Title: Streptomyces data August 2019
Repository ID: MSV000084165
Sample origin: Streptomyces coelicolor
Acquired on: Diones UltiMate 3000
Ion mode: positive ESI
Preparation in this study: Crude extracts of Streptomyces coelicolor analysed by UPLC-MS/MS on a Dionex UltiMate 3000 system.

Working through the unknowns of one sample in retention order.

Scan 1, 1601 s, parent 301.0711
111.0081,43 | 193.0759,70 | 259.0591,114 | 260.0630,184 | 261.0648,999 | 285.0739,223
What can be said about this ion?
Reads as metal adduct ion.

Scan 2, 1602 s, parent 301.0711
191.0696,103 | 259.0591,999 <C14H11O5+ (loss of C2H2O)> | 301.0694,155 <C16H13O6+ precursor>
What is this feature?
Ion formula C16H13O6+; adduct and structure open. A better scan would help confirm this.

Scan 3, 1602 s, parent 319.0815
61.0404,275 | 125.0594,41 <C7H9O2+> | 151.0384,334 <C8H7O3+> | 167.0337,86 <C8H7O4+> | 169.0754,213 | 191.0698,79 <C11H11O3+> | 193.0490,49 <C10H9O4+> | 217.0493,201 <C12H9O4+> | 224.0857,46 | 241.0966,225 | 255.0638,186 <C15H11O4+ (loss of CH2O2 + H2O)> | 256.0956,52 | 259.0591,999 <C14H11O5+ (loss of C2H4O2)> | 273.0753,81 <C15H13O5+ (loss of CH2O2)> | 283.0602,55 <C16H11O5+ (loss of 2 H2O)> | 283.1069,205 | 301.0696,411 <C16H13O6+ (loss of H2O)>
Which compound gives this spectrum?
Tentatively Octoketide 4b, Cc1cc(O)cc2c1C(=O)CC(O)(Cc1cc(=O)cc(O)o1)O2 (C16H14O7, [M+H]+).
Candidates for C16H14O7 [M+H]+, with the chance of each: Octoketide 4b, Cc1cc(O)cc2c1C(=O)CC(O)(Cc1cc(=O)cc(O)o1)O2 (0.69); CC1(O)CC(=O)c2c(Cc3cc(=O)cc(O)o3)cc(O)cc2O1 (0.04); something else (0.27)
